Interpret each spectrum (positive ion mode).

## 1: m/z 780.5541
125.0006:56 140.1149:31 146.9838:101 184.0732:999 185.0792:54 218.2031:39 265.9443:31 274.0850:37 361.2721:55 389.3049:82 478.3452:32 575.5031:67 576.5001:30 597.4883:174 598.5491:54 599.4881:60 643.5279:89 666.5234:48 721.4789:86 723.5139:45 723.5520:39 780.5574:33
Fragments: 721.4789 C41H70O8P+, 643.5279 C41H71O5+, 184.0732 C5H15NO4P+, 146.9838 C4H4O4P+. Probably PC 36:5, C44H78NO8P, as [M+H]+. It comes off at 528 s.

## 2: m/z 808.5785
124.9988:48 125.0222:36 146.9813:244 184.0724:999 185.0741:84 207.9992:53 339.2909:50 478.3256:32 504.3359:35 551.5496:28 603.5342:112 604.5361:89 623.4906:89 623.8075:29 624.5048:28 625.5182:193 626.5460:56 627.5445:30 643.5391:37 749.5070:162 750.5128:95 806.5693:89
Precursor loses C3H9N to 749.5070. No confident formula. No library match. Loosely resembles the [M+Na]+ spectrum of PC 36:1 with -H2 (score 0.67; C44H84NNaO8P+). It comes off at 535 s.

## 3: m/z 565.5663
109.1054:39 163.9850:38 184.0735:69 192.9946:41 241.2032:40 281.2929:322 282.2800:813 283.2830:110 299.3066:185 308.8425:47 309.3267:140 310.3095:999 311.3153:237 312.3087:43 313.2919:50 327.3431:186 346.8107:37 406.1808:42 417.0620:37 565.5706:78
[M+H]+ of C36H72N2O2; probably N-[2-(hexadecanoylamino)ethyl]octadecanamide, CCCCCCCCCCCCCCCCCC(=O)NCCNC(=O)CCCCCCCCCCCCCCC or a near isomer. Class: Fatty Acyls. This scan alone may not settle the call. It comes off at 552 s.
Possible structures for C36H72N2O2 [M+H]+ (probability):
  N-[2-(hexadecanoylamino)ethyl]octadecanamide, CCCCCCCCCCCCCCCCCC(=O)NCCNC(=O)CCCCCCCCCCCCCCC 0.74
  none of these 0.26

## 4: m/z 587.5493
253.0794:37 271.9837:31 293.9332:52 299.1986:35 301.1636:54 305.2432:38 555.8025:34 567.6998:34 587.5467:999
Best ion formula, uncertain: C36H72N2NaO2+. Another ion of the same compound would help confirm this. It comes off at 554 s.

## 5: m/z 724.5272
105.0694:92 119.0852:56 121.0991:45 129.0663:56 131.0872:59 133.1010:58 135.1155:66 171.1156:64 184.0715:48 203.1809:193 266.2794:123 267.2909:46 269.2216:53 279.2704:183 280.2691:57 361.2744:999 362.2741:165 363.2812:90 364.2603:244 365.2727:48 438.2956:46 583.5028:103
Fragment formulas: 364.2603 C18H39NO4P+, 361.2744 C23H37O3+, 133.1010 C10H13+, 105.0694 C8H9+. Tentatively the lipid PE O-36:5 (C41H74NO7P, [M+H]+). It comes off at 556 s.

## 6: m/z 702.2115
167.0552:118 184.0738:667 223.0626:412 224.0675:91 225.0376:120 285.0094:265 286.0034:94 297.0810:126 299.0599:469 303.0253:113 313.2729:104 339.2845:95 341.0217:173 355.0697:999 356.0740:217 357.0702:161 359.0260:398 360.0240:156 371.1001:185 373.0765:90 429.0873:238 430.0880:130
Reads as siloxane background ion. It comes off at 572 s.

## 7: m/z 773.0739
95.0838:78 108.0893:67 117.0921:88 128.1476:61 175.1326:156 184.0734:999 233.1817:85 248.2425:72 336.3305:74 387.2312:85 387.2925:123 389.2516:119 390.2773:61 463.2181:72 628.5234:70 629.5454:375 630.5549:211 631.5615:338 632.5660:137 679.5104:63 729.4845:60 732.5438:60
No confident formula. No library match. It comes off at 575 s.

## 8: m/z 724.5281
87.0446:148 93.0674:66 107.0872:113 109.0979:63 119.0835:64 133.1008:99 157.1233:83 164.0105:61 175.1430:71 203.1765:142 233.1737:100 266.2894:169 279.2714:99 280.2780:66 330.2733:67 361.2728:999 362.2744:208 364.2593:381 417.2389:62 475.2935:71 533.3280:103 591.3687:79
Peaks explained: 364.2593 C18H39NO4P+, 361.2728 C23H37O3+, 233.1737 C12H25O4+, 157.1233 C9H17O2+, 133.1008 C10H13+, 87.0446 C4H7O2+. Probably PE O-36:5, C41H74NO7P, as [M+H]+. It comes off at 577 s.

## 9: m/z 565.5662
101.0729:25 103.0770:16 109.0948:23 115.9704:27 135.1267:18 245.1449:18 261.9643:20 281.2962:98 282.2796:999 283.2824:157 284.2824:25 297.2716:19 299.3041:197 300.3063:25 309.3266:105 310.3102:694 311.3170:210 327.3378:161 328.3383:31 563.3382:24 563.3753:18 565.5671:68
Peaks explained: 310.3102 C20H40NO+, 282.2796 C18H36NO+. [M+H]+ of C36H72N2O2; probably N-[2-(hexadecanoylamino)ethyl]octadecanamide, CCCCCCCCCCCCCCCCCC(=O)NCCNC(=O)CCCCCCCCCCCCCCC or a near isomer. It comes off at 582 s.
Possible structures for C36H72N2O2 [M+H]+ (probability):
  N-[2-(hexadecanoylamino)ethyl]octadecanamide, CCCCCCCCCCCCCCCCCC(=O)NCCNC(=O)CCCCCCCCCCCCCCC 0.73
  none of these 0.27

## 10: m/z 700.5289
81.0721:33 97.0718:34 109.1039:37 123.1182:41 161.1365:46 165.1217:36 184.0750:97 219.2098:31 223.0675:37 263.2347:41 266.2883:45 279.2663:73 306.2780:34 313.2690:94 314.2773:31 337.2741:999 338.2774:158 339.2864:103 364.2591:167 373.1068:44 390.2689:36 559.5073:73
The ion is C39H75NO7P+. Class: Glycerophospholipids. This scan alone may not settle the call. It comes off at 585 s.

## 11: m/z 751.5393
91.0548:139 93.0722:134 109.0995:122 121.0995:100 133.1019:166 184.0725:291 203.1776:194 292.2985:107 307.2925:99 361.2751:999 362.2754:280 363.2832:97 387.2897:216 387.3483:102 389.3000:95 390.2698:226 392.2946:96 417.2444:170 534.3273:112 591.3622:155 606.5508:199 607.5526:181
Fragment formulas: 387.2897 C25H39O3+, 184.0725 C5H15NO4P+, 133.1019 C10H13+, 91.0548 C7H7+. Best ion formula, uncertain: C42H76N2O7P+. It comes off at 587 s.

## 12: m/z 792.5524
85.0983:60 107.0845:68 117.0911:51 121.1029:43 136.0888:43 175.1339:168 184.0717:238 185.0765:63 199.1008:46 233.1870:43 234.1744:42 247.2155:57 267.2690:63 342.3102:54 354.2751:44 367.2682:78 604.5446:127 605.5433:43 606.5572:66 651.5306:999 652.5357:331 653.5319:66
Main product ions: 267.2690 C18H35O+, 175.1339 C9H19O3+. The ion is C45H79NO8P+. It comes off at 589 s.

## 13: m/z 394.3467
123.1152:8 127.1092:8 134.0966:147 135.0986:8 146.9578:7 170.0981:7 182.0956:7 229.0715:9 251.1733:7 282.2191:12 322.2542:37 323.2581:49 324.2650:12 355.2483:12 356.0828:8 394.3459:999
[M+H]+ of C28H43N; probably DODPA, CC(C)(C)CC(C)(C)c1ccc(Nc2ccc(C(C)(C)CC(C)(C)C)cc2)cc1 or a near isomer. Class: Benzene and substituted derivatives. This scan alone may not settle the call. It comes off at 594 s.
Possible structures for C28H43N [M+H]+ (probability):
  DODPA, CC(C)(C)CC(C)(C)c1ccc(Nc2ccc(C(C)(C)CC(C)(C)C)cc2)cc1 0.43
  CCCCCC(C)(C)c1ccc(Nc2ccc(C(C)(C)CCCCC)cc2)cc1 0.12
  CCC(C)(C)C(C)(C)c1ccc(Nc2ccc(C(C)(C)C(C)(C)CC)cc2)cc1 0.04
  CCCC(C)C(C)(C)c1ccc(Nc2ccc(C(C)(C)C(C)CCC)cc2)cc1 0.03
  none of these 0.38

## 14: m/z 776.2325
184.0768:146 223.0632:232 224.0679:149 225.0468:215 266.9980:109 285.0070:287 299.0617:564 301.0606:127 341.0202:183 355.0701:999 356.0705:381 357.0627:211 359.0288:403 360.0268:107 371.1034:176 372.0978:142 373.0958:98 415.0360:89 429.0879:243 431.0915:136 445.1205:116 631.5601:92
Reads as siloxane background ion. It comes off at 597 s.

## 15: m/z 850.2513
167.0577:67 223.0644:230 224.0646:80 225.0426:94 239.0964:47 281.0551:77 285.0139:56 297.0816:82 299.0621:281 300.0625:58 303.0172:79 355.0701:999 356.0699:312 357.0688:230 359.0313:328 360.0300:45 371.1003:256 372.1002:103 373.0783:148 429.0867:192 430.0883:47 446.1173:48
Reads as siloxane background ion. It comes off at 623 s.

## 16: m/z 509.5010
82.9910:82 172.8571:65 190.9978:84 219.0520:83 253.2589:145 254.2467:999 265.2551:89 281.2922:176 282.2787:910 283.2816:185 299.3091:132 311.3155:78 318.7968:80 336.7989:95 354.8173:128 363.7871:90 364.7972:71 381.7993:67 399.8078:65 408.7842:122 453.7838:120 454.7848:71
Best ion formula, uncertain: C32H65N2O2+. This scan alone may not settle the call. It comes off at 633 s.

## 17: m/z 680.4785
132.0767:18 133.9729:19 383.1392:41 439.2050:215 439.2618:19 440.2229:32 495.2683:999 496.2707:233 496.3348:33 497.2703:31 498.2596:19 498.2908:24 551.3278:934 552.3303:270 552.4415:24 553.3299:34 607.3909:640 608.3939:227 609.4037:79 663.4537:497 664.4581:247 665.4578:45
Precursor loses NH3 to 663.4537. Fragment formulas: 663.4537 C42H64O4P+, 607.3909 C38H56O4P+, 551.3278 C34H48O4P+, 495.2683 C30H40O4P+. [M+NH4]+ of C42H63O4P, probably Tris(2,4-di-tert-butylphenyl)phosphate, CC(C)(C)c1ccc(OP(=O)(Oc2ccc(C(C)(C)C)cc2C(C)(C)C)Oc2ccc(C(C)(C)C)cc2C(C)(C)C)c(C(C)(C)C)c1. Class: Organic phosphoric acids and derivatives. It comes off at 670 s.
Possible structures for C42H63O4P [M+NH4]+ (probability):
  Tris(2,4-di-tert-butylphenyl)phosphate, CC(C)(C)c1ccc(OP(=O)(Oc2ccc(C(C)(C)C)cc2C(C)(C)C)Oc2ccc(C(C)(C)C)cc2C(C)(C)C)c(C(C)(C)C)c1 0.80
  none of these 0.20

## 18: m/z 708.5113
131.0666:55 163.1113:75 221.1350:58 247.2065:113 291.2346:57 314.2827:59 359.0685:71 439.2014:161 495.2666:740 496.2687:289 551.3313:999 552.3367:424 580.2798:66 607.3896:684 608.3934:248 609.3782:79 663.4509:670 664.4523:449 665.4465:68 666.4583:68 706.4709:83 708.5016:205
Ranked ion formulas (unconfirmed): C44H71NO4P+ 0.13. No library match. It comes off at 671 s.

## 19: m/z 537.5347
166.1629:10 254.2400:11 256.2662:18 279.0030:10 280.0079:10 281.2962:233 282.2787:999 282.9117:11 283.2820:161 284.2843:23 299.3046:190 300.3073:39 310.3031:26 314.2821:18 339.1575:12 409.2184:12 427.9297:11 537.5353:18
Tentatively N-[2-(hexadecanoylamino)ethyl]hexadecanamide, CCCCCCCCCCCCCCCC(=O)NCCNC(=O)CCCCCCCCCCCCCCC or a related isomer (C34H68N2O2, [M+H]+). This scan alone may not settle the call. It comes off at 676 s.
Possible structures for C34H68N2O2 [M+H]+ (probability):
  N-[2-(hexadecanoylamino)ethyl]hexadecanamide, CCCCCCCCCCCCCCCC(=O)NCCNC(=O)CCCCCCCCCCCCCCC 0.70
  none of these 0.30

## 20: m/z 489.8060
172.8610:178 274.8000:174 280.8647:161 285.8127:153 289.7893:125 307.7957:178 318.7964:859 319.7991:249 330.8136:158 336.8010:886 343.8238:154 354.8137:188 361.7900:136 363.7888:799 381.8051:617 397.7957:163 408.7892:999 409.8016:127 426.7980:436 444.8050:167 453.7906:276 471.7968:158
Reads as inorganic or metal-containing ion. It comes off at 724 s.

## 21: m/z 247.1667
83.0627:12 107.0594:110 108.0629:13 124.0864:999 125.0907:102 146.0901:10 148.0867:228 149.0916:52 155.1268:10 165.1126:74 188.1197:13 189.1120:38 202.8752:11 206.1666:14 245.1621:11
The ion is C12H19N6+. This scan alone may not settle the call. It comes off at 730 s.

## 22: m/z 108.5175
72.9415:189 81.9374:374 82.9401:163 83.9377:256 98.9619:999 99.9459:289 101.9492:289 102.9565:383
Reads as inorganic or metal-containing ion. It comes off at 732 s.

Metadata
Source: Homo sapiens
Instrument: maXis
Extract: methanol-water (4:1)
Material: breast milk
Clinical group: healthy
Method: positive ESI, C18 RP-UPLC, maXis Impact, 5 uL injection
Tags: breast milk, GNPS, SEED CMI
MassIVE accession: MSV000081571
